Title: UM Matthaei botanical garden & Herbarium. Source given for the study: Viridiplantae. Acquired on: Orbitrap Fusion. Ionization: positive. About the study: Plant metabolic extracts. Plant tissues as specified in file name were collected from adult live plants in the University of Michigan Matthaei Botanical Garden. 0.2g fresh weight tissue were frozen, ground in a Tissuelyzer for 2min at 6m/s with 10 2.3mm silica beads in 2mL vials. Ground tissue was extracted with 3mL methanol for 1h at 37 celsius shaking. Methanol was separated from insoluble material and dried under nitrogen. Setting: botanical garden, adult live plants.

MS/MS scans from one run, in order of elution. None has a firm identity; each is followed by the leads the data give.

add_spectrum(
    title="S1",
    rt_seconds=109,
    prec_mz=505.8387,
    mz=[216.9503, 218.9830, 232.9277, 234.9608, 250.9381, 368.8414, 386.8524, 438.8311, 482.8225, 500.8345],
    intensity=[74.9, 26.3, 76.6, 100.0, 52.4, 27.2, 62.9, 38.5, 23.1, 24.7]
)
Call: Likely inorganic or metal-containing ion.

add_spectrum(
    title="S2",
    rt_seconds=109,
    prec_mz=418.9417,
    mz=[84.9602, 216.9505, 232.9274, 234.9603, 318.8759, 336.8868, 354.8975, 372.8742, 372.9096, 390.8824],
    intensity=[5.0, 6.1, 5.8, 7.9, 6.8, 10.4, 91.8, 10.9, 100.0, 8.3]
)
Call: Likely inorganic or metal-containing ion.

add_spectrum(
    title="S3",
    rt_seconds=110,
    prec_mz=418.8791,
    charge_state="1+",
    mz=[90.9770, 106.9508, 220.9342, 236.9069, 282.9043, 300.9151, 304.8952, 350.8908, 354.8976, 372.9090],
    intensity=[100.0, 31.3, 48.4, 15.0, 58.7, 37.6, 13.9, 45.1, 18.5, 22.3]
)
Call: Likely inorganic or metal-containing ion.

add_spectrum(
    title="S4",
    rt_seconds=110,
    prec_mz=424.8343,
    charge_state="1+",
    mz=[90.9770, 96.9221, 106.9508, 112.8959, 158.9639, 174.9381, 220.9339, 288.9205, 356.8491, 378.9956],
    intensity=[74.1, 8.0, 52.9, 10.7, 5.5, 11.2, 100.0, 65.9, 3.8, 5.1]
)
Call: Likely inorganic or metal-containing ion.

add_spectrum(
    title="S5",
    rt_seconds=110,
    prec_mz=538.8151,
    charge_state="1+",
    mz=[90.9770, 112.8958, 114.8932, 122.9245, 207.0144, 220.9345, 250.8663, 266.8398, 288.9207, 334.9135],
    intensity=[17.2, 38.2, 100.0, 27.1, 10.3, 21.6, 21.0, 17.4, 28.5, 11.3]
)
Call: Likely inorganic or metal-containing ion.

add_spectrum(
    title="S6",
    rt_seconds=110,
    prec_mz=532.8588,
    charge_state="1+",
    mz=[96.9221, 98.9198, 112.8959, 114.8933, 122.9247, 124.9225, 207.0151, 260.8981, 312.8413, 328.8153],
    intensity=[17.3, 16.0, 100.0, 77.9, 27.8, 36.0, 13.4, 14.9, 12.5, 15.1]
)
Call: Likely inorganic or metal-containing ion.

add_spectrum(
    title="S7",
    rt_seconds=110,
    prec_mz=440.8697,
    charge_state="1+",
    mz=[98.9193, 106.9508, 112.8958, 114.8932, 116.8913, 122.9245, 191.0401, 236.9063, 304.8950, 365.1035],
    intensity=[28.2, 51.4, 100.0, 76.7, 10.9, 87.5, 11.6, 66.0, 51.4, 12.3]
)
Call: Likely inorganic or metal-containing ion.

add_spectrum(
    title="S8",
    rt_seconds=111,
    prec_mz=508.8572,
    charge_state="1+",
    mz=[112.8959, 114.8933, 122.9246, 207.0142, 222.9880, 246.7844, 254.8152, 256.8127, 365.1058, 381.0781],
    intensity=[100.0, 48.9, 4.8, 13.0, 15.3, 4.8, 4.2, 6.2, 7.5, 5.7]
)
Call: Likely inorganic or metal-containing ion.

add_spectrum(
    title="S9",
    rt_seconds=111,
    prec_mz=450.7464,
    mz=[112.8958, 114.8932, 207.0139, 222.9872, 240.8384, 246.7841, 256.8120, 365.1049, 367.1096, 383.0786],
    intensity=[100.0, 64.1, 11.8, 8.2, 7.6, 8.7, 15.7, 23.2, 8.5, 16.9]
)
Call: Likely inorganic or metal-containing ion.

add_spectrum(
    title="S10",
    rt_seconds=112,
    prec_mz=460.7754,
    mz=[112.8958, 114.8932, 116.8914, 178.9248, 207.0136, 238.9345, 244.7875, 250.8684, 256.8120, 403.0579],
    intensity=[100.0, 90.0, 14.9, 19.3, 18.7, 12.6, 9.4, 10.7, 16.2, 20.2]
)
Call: Likely inorganic or metal-containing ion.

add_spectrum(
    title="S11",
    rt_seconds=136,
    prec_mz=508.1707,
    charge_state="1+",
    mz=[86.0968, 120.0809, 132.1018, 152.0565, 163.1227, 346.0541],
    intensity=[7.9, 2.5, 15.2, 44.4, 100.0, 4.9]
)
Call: Low-mass fragments fit 163.1227 C10H15N2+, 132.1018 C6H14NO2+, 86.0968 C5H12N+. Formula: undetermined. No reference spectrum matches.

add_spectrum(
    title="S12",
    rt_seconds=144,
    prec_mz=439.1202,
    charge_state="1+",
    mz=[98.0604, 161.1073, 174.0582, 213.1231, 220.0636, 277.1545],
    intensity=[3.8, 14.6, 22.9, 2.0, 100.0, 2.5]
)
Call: The ion at 220.0636 would be the monomer if this is a proton-bound dimer. Low-mass fragments fit 161.1073 C10H13N2+. Candidate ion formulas, none certain: C16H27N2O8S2+, score 0.48. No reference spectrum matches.

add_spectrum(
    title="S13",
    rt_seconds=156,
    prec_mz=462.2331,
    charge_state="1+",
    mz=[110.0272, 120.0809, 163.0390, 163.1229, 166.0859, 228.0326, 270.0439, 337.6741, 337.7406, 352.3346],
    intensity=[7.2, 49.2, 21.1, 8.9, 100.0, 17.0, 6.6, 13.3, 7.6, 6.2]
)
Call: Tentative composition C21H36NO10+. This ion alone may not settle the call.
Peak formulas, by exact mass: m/z 120.0809 C8H10N+ | m/z 163.0390 C9H7O3+ | m/z 166.0859 C9H12NO2+

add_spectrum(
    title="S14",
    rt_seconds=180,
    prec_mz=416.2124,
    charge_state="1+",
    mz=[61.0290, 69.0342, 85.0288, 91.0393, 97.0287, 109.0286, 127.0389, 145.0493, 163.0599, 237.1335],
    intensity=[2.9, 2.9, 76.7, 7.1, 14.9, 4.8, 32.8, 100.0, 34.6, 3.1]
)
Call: [M+NH4]+ of C16H30O11; a weak lead is CCCCOC1OC(CO)C(OC2OC(CO)C(O)C(O)C2O)C(O)C1O or something close to it.
Structure candidates for C16H30O11 [M+NH4]+, most likely first: CCCCOC1OC(CO)C(OC2OC(CO)C(O)C(O)C2O)C(O)C1O, p=34% | something else, p=66%
Peak formulas, by exact mass: m/z 85.0288 C4H5O2+ | m/z 91.0393 C3H7O3+ | m/z 97.0287 C5H5O2+ | m/z 109.0286 C6H5O2+ | m/z 127.0389 C6H7O3+ | m/z 145.0493 C6H9O4+ | m/z 163.0599 C6H11O5+

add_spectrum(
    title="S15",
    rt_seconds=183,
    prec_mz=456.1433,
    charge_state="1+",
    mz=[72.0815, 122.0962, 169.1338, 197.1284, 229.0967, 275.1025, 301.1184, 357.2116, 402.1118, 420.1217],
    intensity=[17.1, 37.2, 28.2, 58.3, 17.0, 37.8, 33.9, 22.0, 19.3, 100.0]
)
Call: Neutral losses: 2 H2O to 420.1217, 3 H2O to 402.1118. Candidate ion formulas, none certain: C19H26N3O8S+, score 0.84. If right, neutral C19H25N3O8S, [M+H]+. If C19H26N3O8S+: fragment formulas: 420.1217 C19H22N3O6S+, 402.1118 C19H20N3O5S+, 301.1184 C16H17N2O4+, 275.1025 C14H15N2O4+, 229.0967 C13H13N2O2+, 197.1284 C10H17N2O2+, 169.1338 C9H17N2O+, 122.0962 C8H12N+, 72.0815 C4H10N+. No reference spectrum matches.

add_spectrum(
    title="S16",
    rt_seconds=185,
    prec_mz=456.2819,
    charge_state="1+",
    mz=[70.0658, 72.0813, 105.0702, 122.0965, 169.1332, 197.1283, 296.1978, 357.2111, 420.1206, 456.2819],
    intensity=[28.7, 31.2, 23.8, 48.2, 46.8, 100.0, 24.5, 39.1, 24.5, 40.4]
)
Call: Low-mass fragments fit 169.1332 C9H17N2O+, 122.0965 C8H12N+, 105.0702 C8H9+, 72.0813 C4H10N+. Formula: undetermined. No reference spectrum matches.

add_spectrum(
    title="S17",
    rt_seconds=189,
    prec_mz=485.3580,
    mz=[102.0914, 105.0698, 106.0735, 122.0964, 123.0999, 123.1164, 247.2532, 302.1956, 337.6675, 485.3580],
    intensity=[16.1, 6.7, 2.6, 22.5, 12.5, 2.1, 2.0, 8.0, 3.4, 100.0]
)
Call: [M+H]+ of C26H48N2O6; best candidate, uncertain: CC1(C)CC(OC(=O)CCC(=O)OC2CC(C)(C)N(CCO)C(C)(C)C2)CC(C)(C)N1CCO. A better scan would help confirm this.
Structure candidates for C26H48N2O6 [M+H]+, most likely first: CC1(C)CC(OC(=O)CCC(=O)OC2CC(C)(C)N(CCO)C(C)(C)C2)CC(C)(C)N1CCO, p=64% | CCON1C(C)(C)CC(OC(=O)CCC(=O)OC2CC(C)(C)N(OCC)C(C)(C)C2)CC1(C)C, p=3% | something else, p=33%
Peak formulas, by exact mass: m/z 102.0914 C5H12NO+ | m/z 105.0698 C8H9+ | m/z 122.0964 C8H12N+ | m/z 123.1164 C9H15+ | m/z 302.1956 C15H28NO5+ | m/z 485.3580 precursor

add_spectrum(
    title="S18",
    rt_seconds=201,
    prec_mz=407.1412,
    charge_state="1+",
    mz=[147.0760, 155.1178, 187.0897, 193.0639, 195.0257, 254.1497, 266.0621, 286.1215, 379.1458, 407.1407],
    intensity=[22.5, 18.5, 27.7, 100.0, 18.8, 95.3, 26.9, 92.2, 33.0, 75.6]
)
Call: C15H27N4O5S2+; most likely C15H26N4O5S2 as [M+H]+. No structure assigned.
Peak formulas, by exact mass: m/z 147.0760 C5H11N2O3+ | m/z 155.1178 C8H15N2O+ | m/z 187.0897 C8H15N2OS+ | m/z 254.1497 C12H20N3O3+ | m/z 266.0621 C8H16N3O3S2+ | m/z 286.1215 C12H20N3O3S+ | m/z 379.1458 C14H27N4O4S2+ | m/z 407.1407 precursor

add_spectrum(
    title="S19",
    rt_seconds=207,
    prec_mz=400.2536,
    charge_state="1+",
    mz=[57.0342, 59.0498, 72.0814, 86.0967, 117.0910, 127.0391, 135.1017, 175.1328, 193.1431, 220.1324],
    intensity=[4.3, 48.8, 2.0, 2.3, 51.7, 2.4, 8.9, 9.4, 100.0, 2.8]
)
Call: Low-mass fragments fit 135.1017 C6H15O3+, 117.0910 C6H13O2+. Formula: undetermined. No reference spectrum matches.

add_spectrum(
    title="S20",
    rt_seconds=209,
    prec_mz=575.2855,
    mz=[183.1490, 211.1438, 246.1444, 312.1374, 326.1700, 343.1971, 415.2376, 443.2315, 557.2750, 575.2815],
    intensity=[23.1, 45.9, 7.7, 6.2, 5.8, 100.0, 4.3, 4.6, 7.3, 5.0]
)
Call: Candidate ion formulas, none certain: C32H39N4O6+, score 0.28. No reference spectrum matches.

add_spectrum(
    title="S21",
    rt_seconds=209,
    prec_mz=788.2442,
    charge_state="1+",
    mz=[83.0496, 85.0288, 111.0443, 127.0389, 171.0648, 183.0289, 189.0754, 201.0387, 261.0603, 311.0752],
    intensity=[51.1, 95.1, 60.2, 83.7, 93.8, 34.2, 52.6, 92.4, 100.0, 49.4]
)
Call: C30H46NO23+; most likely C30H42O23 as [M+NH4]+. No structure assigned.
Peak formulas, by exact mass: m/z 83.0496 C5H7O+ | m/z 85.0288 C4H5O2+ | m/z 111.0443 C6H7O2+ | m/z 127.0389 C6H7O3+ | m/z 171.0648 C8H11O4+ | m/z 183.0289 C8H7O5+ | m/z 189.0754 C8H13O5+ | m/z 201.0387 C8H9O6+ | m/z 261.0603 C10H13O8+ | m/z 311.0752 C14H15O8+

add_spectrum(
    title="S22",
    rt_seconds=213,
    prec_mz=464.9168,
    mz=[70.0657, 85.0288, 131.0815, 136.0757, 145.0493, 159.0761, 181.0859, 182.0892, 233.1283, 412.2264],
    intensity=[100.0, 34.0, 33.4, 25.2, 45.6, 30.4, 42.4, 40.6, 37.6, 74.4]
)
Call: Low-mass fragments fit 159.0761 C6H11N2O3+, 145.0493 C6H9O4+, 136.0757 C8H10NO+, 131.0815 C5H11N2O2+, 85.0288 C4H5O2+. Often a marker: 136.0757 (tyrosine immonium); isomers are possible. Formula: undetermined. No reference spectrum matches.

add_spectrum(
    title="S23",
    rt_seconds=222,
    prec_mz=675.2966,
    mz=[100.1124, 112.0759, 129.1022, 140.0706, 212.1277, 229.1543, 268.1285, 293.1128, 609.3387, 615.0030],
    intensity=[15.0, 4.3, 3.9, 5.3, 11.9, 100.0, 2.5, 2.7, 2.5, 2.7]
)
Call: Low-mass fragments fit 140.0706 C7H10NO2+, 100.1124 C6H14N+. Formula: undetermined. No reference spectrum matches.

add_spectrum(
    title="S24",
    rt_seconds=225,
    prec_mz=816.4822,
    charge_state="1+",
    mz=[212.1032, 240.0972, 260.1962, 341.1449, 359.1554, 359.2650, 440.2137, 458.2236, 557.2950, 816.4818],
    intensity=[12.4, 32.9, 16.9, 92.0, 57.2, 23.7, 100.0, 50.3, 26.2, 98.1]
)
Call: Formula: undetermined. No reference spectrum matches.

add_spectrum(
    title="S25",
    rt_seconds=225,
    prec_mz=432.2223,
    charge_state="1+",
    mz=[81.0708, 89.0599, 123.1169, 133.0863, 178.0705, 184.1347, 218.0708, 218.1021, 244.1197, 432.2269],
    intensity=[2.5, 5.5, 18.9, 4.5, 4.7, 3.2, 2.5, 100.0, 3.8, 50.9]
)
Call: Low-mass fragments fit 123.1169 C9H15+, 89.0599 C4H9O2+. Formula: undetermined. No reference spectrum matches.

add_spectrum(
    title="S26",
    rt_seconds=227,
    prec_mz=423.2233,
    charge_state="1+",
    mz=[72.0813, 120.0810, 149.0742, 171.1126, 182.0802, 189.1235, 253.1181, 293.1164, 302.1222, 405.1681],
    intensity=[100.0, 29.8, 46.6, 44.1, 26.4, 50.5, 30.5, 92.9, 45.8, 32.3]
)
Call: C20H31N4O6+; most likely C20H30N4O6 as [M+H]+. No structure assigned.
Structure candidates for C20H30N4O6 [M+H]+, most likely first: CC(NC(=O)C(C)NC(=O)C(N)C(C)C)C(=O)NC(Cc1ccc(O)cc1)C(=O)O, p=19% | COC(=O)C(NC(=O)CNC(=O)C(C)NC(=O)C(N)Cc1ccc(O)cc1)C(C)C, p=6% | something else, p=75%
Peak formulas, by exact mass: m/z 72.0813 C4H10N+ | m/z 120.0810 C8H10N+ | m/z 171.1126 C8H15N2O2+ | m/z 189.1235 C8H17N2O3+ | m/z 253.1181 C12H17N2O4+ | m/z 302.1222 C11H18N4O6+•

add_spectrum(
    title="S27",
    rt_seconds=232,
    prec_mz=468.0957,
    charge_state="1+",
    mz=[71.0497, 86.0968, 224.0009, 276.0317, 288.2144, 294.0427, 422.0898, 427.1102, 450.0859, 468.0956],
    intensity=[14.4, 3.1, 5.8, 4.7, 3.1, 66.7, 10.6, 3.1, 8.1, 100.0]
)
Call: Neutral losses: H2O to 450.0859, CH2O2 to 422.0898. Candidate ion formulas, none certain: C20H22NO10S+, score 0.87. If C20H22NO10S+: fragment formulas: 450.0859 C20H20NO9S+, 422.0898 C19H20NO8S+, 294.0427 C13H12NO5S+, 276.0317 C13H10NO4S+, 224.0009 C9H6NO4S+, 86.0968 C5H12N+, 71.0497 C4H7O+. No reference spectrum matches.

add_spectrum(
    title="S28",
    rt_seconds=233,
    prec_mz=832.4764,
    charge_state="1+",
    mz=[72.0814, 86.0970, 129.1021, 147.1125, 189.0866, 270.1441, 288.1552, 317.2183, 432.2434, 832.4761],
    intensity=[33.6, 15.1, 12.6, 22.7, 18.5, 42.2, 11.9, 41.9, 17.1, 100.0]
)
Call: Low-mass fragments fit 147.1125 C6H15N2O2+, 129.1021 C6H13N2O+. Formula: undetermined. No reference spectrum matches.

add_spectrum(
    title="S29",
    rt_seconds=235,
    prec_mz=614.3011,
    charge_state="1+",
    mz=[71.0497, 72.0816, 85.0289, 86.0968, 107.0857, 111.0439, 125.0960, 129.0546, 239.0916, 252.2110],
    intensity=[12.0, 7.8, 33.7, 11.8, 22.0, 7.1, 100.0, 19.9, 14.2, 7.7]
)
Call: Candidate ion formulas, none certain: C26H48NO15+, score 0.81. If C26H48NO15+: fragments: 239.0916 C12H15O5+, 129.0546 C6H9O3+, 125.0960 C8H13O+, 111.0439 C6H7O2+, 107.0857 C8H11+, 85.0289 C4H5O2+, 71.0497 C4H7O+. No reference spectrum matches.

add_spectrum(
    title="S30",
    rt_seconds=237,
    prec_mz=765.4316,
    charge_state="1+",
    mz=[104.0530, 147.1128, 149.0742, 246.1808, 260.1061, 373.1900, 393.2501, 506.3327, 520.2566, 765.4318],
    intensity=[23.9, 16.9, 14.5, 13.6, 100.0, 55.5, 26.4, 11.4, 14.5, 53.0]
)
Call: [M+H]+ of C36H60N8O8S; a weak lead is CCC(C)C(NC(=O)C(CCC(N)=O)NC(=O)C(N)CCSC)C(=O)NC(Cc1ccccc1)C(=O)NC(C(=O)NC(CCCCN)C(=O)O)C(C)C or something close to it.
Structure candidates for C36H60N8O8S [M+H]+, most likely first: CCC(C)C(NC(=O)C(CCC(N)=O)NC(=O)C(N)CCSC)C(=O)NC(Cc1ccccc1)C(=O)NC(C(=O)NC(CCCCN)C(=O)O)C(C)C, p=35% | something else, p=65%
Peak formulas, by exact mass: m/z 104.0530 C4H10NS+ | m/z 147.1128 C6H15N2O2+ | m/z 149.0742 C5H13N2OS+ | m/z 246.1808 C11H24N3O3+ | m/z 765.4318 precursor

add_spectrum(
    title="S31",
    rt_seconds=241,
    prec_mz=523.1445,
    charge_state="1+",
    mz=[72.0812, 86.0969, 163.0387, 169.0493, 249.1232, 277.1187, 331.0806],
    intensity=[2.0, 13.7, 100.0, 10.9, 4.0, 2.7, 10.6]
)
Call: Low-mass fragments fit 86.0969 C5H12N+. Formula: undetermined. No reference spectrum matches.

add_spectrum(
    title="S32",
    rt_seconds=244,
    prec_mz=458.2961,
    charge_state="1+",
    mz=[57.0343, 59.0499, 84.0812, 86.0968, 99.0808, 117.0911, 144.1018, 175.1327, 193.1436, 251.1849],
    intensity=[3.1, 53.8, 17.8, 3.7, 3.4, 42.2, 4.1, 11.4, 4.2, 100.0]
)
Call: Tentative composition C21H40N5O6+. A better scan would help confirm this.
Peak formulas, by exact mass: m/z 59.0499 C3H7O+ | m/z 84.0812 C5H10N+ | m/z 117.0911 C6H13O2+ | m/z 144.1018 C7H14NO2+ | m/z 175.1327 C9H19O3+ | m/z 193.1436 C9H21O4+ | m/z 251.1849 C12H27O5+

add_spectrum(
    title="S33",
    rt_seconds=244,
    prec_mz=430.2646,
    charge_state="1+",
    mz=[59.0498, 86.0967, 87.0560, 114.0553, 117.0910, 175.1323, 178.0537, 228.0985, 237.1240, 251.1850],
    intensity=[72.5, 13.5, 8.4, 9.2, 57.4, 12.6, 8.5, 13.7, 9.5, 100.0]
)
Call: Low-mass fragments fit 117.0910 C6H13O2+, 114.0553 C5H8NO2+, 86.0967 C5H12N+. Formula: undetermined. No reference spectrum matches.

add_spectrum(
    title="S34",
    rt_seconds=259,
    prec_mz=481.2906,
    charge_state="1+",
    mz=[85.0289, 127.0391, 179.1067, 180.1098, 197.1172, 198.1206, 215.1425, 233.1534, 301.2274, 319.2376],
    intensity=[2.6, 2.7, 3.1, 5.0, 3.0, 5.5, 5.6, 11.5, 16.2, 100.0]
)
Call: Neutral losses: C6H10O5 to 319.2376, C6H12O6 to 301.2274. Candidate ion formulas, none certain: C25H41N2O7+, score 0.41. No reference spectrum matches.
